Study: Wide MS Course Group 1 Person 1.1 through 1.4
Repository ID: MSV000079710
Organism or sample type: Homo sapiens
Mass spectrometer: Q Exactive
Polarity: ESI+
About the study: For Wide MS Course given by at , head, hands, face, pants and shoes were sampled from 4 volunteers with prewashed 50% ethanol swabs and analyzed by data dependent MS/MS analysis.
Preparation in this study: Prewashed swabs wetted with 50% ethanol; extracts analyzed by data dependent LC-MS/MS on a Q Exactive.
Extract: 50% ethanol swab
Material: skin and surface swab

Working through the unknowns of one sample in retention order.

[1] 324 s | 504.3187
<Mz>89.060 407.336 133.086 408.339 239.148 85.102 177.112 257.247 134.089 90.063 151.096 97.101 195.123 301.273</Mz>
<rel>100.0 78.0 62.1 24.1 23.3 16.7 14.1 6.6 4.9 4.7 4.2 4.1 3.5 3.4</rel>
[M+NH4]+ of C22H46O9S; probably C12-alkyl-5-ethoxy-sulfate, CCCCCCCCCCCCOCCOCCOCCOCCOCCOS(=O)(=O)O or a near isomer. Likely class: Organic sulfuric acids and derivatives. (p = 0.74).
Annotated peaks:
  85.102 C6H13+
  89.060 C4H9O2+
  97.101 C7H13+
  133.086 C6H13O3+
  151.096 C6H15O4+
  177.112 C8H17O4+
  239.148 C10H23O6+
  257.247 C16H33O2+
  407.336 C22H47O6+ loss of H3NO3S
Ranked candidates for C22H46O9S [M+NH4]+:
  C12-alkyl-5-ethoxy-sulfate, CCCCCCCCCCCCOCCOCCOCCOCCOCCOS(=O)(=O)O 0.74
  not listed 0.26

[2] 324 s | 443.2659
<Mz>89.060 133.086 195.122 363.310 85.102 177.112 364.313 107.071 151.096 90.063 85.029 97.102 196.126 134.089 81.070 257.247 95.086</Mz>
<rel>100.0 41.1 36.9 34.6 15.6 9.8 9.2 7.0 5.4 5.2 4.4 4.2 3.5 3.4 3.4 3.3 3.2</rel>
[M+H]+ of C20H42O8S; probably CCCCCCCCCCCCOCCOCCOCCOCCOS(=O)(=O)O or a near isomer. Likely class: Organic sulfuric acids and derivatives. (p = 0.73).
Annotated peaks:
  85.029 C4H5O2+
  85.102 C6H13+
  89.060 C4H9O2+
  97.102 C7H13+
  107.071 C4H11O3+
  133.086 C6H13O3+
  151.096 C6H15O4+
  177.112 C8H17O4+
  195.122 C8H19O5+
  363.310 C20H43O5+ loss of SO3
Ranked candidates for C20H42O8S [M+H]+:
  CCCCCCCCCCCCOCCOCCOCCOCCOS(=O)(=O)O 0.73
  not listed 0.27

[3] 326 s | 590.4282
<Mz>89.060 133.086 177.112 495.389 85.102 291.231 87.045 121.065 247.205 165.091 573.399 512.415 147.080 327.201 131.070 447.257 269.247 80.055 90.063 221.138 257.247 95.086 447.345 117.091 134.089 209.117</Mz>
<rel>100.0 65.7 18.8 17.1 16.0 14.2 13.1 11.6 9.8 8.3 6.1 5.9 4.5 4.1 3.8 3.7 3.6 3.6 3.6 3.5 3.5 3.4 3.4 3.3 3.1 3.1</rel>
[M+NH4]+ of C31H56O9; a weak lead is CCCCCCCCCc1ccc(OCCOCCOCCOCCOCCOCCOCCOCCO)cc1 or something close to it. Likely class: Phenol ethers. (p = 0.51).
Annotated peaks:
  85.102 C6H13+
  87.045 C4H7O2+
  121.065 C8H9O+
  147.080 C10H11O+
  165.091 C10H13O2+
  247.205 C17H27O+
  291.231 C19H31O2+
  327.201 C14H31O8+
  495.389 C26H55O8+ loss of C5H5NO
  573.399 C31H57O9+ loss of NH3
Ranked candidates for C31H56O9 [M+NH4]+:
  CCCCCCCCCc1ccc(OCCOCCOCCOCCOCCOCCOCCOCCO)cc1 0.34
  CCCCCCCCCc1ccccc1OCCOCCOCCOCCOCCOCCOCCOCCO 0.07
  CCCCCCC(C)(C)c1ccc(OCCOCCOCCOCCOCCOCCOCCOCCO)cc1 0.04
  not listed 0.55

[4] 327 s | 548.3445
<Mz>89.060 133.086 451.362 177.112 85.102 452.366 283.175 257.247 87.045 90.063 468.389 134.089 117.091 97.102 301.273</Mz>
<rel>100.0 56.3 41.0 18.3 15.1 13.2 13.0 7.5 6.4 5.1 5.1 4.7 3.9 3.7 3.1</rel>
[M+NH4]+ of C24H50O10S; a weak lead is CCCCCCCCCCCCOCCOCCOCCOCCOCCOCCOS(=O)(=O)O or something close to it. Likely class: Organic sulfuric acids and derivatives. (p = 0.69).
Annotated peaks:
  85.102 C6H13+
  87.045 C4H7O2+
  89.060 C4H9O2+
  133.086 C6H13O3+
  177.112 C8H17O4+
  257.247 C16H33O2+
  283.175 C12H27O7+
  451.362 C24H51O7+ loss of H3NO3S
Ranked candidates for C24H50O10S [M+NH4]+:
  CCCCCCCCCCCCOCCOCCOCCOCCOCCOCCOS(=O)(=O)O 0.69
  not listed 0.31

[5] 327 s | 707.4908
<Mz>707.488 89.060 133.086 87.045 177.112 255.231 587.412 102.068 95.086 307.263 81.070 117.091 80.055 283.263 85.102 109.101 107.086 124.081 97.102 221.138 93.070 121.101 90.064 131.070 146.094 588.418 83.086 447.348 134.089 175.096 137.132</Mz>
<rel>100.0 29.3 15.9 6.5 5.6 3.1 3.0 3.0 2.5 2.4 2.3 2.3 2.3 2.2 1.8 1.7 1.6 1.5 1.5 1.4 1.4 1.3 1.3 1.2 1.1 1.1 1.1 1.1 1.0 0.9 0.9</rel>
Ion formula probably C35H72NaO12+. Another ion of the same compound would help confirm this. (p = 0.73).
Annotated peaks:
  81.070 C6H9+
  85.102 C6H13+
  87.045 C4H7O2+
  89.060 C4H9O2+
  93.070 C7H9+
  95.086 C7H11+
  97.102 C7H13+
  107.086 C8H11+
  109.101 C8H13+
  117.091 C6H13O2+
  121.101 C9H13+
  131.070 C6H11O3+
  133.086 C6H13O3+
  177.112 C8H17O4+
  221.138 C10H21O5+
  255.231 C16H31O2+
  283.263 C18H35O2+
  307.263 C20H35O2+
  587.412 C30H60NaO9+
  707.488 precursor

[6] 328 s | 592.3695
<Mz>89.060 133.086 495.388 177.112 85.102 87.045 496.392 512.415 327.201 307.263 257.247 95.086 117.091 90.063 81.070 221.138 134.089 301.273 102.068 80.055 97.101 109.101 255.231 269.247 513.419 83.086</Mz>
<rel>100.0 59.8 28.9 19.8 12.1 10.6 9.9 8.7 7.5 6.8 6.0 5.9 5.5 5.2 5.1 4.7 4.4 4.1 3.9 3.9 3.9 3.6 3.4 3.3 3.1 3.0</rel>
[M+NH4]+ of C26H54O11S; a weak lead is CCCCCCCCCCCCOCCOCCOCCOCCOCCOCCOCCOS(=O)(=O)O or something close to it. (p = 0.55).
Annotated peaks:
  81.070 C6H9+
  85.102 C6H13+
  87.045 C4H7O2+
  89.060 C4H9O2+
  95.086 C7H11+
  117.091 C6H13O2+
  133.086 C6H13O3+
  177.112 C8H17O4+
  221.138 C10H21O5+
  257.247 C16H33O2+
  301.273 C18H37O3+
  307.263 C20H35O2+
  327.201 C14H31O8+
  495.388 C26H55O8+ loss of H3NO3S
Ranked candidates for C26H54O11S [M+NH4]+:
  CCCCCCCCCCCCOCCOCCOCCOCCOCCOCCOCCOS(=O)(=O)O 0.55
  not listed 0.45

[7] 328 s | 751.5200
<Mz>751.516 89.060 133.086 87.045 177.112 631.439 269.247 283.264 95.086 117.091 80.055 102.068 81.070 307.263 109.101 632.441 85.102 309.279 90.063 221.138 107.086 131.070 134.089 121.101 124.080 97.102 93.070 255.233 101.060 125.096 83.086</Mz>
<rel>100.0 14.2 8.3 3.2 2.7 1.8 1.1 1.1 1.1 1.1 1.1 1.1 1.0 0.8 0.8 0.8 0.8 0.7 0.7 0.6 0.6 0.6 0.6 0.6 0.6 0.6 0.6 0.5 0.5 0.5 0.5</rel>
Small ions: 133.086 C6H13O3+, 117.091 C6H13O2+, 109.101 C8H13+, 95.086 C7H11+, 89.060 C4H9O2+, 87.045 C4H7O2+, 85.102 C6H13+, 81.070 C6H9+. Commonly read as 133.086 (polyethylene glycol unit), 89.060 (polyethylene glycol unit), though other structures fit. Formula candidates: C40H71N4O9+ 0.13.

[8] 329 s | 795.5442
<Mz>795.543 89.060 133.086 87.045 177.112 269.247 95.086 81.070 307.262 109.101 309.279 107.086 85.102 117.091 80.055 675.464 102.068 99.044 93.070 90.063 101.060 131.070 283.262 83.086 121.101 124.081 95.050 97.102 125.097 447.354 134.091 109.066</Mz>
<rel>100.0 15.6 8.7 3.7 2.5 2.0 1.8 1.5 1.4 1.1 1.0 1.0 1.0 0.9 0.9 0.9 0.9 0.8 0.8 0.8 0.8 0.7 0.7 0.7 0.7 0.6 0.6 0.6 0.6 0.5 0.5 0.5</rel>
Ion formula probably C39H80NaO14+. Another ion of the same compound would help confirm this. (p = 0.74).
Annotated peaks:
  81.070 C6H9+
  83.086 C6H11+
  85.102 C6H13+
  87.045 C4H7O2+
  89.060 C4H9O2+
  93.070 C7H9+
  95.086 C7H11+
  99.044 C5H7O2+
  101.060 C5H9O2+
  107.086 C8H11+
  109.101 C8H13+
  117.091 C6H13O2+
  121.101 C9H13+
  131.070 C6H11O3+
  133.086 C6H13O3+
  177.112 C8H17O4+
  269.247 C17H33O2+
  307.262 C20H35O2+
  309.279 C20H37O2+
  675.464 C34H68NaO11+
  795.543 precursor

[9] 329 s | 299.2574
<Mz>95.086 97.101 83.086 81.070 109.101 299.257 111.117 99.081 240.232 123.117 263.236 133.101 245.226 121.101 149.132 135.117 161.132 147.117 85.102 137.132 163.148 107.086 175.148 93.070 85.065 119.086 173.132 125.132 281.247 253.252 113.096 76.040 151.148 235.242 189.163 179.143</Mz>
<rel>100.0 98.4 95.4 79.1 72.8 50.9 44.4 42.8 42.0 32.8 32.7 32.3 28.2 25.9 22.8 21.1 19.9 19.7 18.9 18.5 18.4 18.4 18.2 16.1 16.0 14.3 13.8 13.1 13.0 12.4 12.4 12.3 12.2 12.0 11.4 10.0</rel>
C18H35O3+; most likely C18H34O3 as [M+H]+. No structure assigned. (p = 0.80).
Annotated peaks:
  81.070 C6H9+
  83.086 C6H11+
  85.065 C5H9O+
  85.102 C6H13+
  93.070 C7H9+
  95.086 C7H11+
  97.101 C7H13+
  99.081 C6H11O+
  107.086 C8H11+
  109.101 C8H13+
  111.117 C8H15+
  113.096 C7H13O+
  119.086 C9H11+
  121.101 C9H13+
  123.117 C9H15+
  125.132 C9H17+
  133.101 C10H13+
  135.117 C10H15+
  137.132 C10H17+
  147.117 C11H15+
  149.132 C11H17+
  151.148 C11H19+
  161.132 C12H17+
  163.148 C12H19+
  235.242 C17H31+ loss of CH2O2 + H2O
  245.226 C18H29+ loss of 3 H2O
  253.252 C17H33O+ loss of CH2O2
  263.236 C18H31O+ loss of 2 H2O
  281.247 C18H33O2+ loss of H2O
  299.257 precursor
Ranked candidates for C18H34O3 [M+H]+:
  FA 18:1+1O, CCCCCCCCC1OC1CCCCCCCC(=O)O 0.31
  10-Oxooctadecanoic acid, CCCCCCCCC(=O)CCCCCCCCC(=O)O 0.05
  12-Oxooctadecanoic acid, CCCCCCC(=O)CCCCCCCCCCC(=O)O 0.04
  not listed 0.60

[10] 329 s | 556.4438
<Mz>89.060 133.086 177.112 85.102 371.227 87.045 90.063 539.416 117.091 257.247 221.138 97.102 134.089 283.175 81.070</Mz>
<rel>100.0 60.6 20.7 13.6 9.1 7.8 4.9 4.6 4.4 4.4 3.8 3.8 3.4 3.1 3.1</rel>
[M+NH4]+ of C28H58O9; a weak lead is Octaethylene glycol monododecyl ether, CCCCCCCCCCCCOCCOCCOCCOCCOCCOCCOCCOCCO or something close to it. Likely class: Organooxygen compounds. (p = 0.58).
Annotated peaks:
  85.102 C6H13+
  87.045 C4H7O2+
  89.060 C4H9O2+
  117.091 C6H13O2+
  133.086 C6H13O3+
  177.112 C8H17O4+
  257.247 C16H33O2+
  371.227 C16H35O9+
  539.416 C28H59O9+ loss of NH3
Ranked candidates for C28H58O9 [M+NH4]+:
  Octaethylene glycol monododecyl ether, CCCCCCCCCCCCOCCOCCOCCOCCOCCOCCOCCOCCO 0.58
  not listed 0.42

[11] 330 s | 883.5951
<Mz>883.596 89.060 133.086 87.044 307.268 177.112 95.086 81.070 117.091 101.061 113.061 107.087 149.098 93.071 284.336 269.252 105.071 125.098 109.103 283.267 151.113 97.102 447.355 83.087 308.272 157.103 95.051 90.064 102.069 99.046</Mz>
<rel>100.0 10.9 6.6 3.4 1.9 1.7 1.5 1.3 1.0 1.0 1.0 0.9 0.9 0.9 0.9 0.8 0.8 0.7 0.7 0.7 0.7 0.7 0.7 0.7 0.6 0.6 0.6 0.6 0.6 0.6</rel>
Ion formula probably C43H88NaO16+. Another ion of the same compound would help confirm this. (p = 0.68).
Annotated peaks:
  81.070 C6H9+
  87.044 C4H7O2+
  89.060 C4H9O2+
  95.086 C7H11+
  117.091 C6H13O2+
  133.086 C6H13O3+
  177.112 C8H17O4+
  883.596 precursor

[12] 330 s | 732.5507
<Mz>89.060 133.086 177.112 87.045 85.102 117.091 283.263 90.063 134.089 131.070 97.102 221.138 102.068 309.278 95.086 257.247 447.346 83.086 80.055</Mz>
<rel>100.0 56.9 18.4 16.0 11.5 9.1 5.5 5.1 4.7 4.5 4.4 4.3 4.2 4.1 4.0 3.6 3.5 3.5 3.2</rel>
Small ions: 133.086 C6H13O3+, 117.091 C6H13O2+, 89.060 C4H9O2+, 87.045 C4H7O2+, 85.102 C6H13+. Commonly read as 133.086 (polyethylene glycol unit), 89.060 (polyethylene glycol unit), though other structures fit. Formula candidates: C40H79NO8P+ 0.31.

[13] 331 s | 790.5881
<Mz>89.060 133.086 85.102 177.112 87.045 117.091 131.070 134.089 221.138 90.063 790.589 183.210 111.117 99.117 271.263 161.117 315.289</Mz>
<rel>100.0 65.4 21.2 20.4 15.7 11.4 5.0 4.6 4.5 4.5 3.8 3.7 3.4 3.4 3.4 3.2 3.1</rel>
C39H84NO14+; most likely C39H80O14 as [M+NH4]+. No structure assigned. (p = 0.84).
Annotated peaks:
  85.102 C6H13+
  87.045 C4H7O2+
  89.060 C4H9O2+
  117.091 C6H13O2+
  131.070 C6H11O3+
  133.086 C6H13O3+
  177.112 C8H17O4+
  221.138 C10H21O5+
  790.589 precursor
Ranked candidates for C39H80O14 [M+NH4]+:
  CCCCCCCCCCCCCOCCOCCOCCOCCOCCOCCOCCOCCOCCOCCOCCOCCOCCO 0.45
  CC(C)CCCCCCCCCCOCCOCCOCCOCCOCCOCCOCCOCCOCCOCCOCCOCCOCCO 0.05
  not listed 0.50

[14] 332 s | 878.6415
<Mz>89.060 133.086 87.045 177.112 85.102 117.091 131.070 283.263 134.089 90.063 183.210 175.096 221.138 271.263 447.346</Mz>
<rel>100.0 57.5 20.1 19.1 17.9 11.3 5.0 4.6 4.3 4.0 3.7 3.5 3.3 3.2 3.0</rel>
C43H92NO16+; most likely C43H88O16 as [M+NH4]+. No structure assigned. (p = 0.71).
Annotated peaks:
  85.102 C6H13+
  87.045 C4H7O2+
  89.060 C4H9O2+
  117.091 C6H13O2+
  131.070 C6H11O3+
  133.086 C6H13O3+
  177.112 C8H17O4+
  283.263 C18H35O2+
Ranked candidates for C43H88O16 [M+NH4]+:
  CCCCCCCCCCCCCOCCOCCOCCOCCOCCOCCOCCOCCOCCOCCOCCOCCOCCOCCOCCO 0.36
  CC(C)CCCCCCCCCCOCCOCCOCCOCCOCCOCCOCCOCCOCCOCCOCCOCCOCCOCCOCCO 0.07
  not listed 0.57

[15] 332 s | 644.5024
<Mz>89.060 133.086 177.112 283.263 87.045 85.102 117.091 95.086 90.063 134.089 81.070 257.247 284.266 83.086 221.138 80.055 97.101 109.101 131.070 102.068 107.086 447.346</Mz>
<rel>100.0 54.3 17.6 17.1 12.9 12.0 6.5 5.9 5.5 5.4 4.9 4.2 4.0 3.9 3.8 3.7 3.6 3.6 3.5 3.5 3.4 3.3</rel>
Small ions: 133.086 C6H13O3+, 117.091 C6H13O2+, 95.086 C7H11+, 89.060 C4H9O2+, 87.045 C4H7O2+, 85.102 C6H13+. Commonly read as 133.086 (polyethylene glycol unit), 89.060 (polyethylene glycol unit), though other structures fit.

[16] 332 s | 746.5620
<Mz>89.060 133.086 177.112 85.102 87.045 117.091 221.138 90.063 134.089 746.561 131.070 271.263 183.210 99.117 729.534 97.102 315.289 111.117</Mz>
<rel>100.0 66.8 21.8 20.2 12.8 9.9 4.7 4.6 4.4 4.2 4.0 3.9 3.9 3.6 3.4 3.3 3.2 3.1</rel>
[M+NH4]+ of C37H76O13; a weak lead is CCCCCCCCCCCCCOCCOCCOCCOCCOCCOCCOCCOCCOCCOCCOCCOCCO or something close to it. (p = 0.51).
Annotated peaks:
  85.102 C6H13+
  87.045 C4H7O2+
  89.060 C4H9O2+
  117.091 C6H13O2+
  131.070 C6H11O3+
  133.086 C6H13O3+
  177.112 C8H17O4+
  221.138 C10H21O5+
  746.561 precursor
Ranked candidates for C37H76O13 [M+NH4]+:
  CCCCCCCCCCCCCOCCOCCOCCOCCOCCOCCOCCOCCOCCOCCOCCOCCO 0.37
  CC(C)CCCCCCCCCCOCCOCCOCCOCCOCCOCCOCCOCCOCCOCCOCCOCCO 0.04
  not listed 0.59
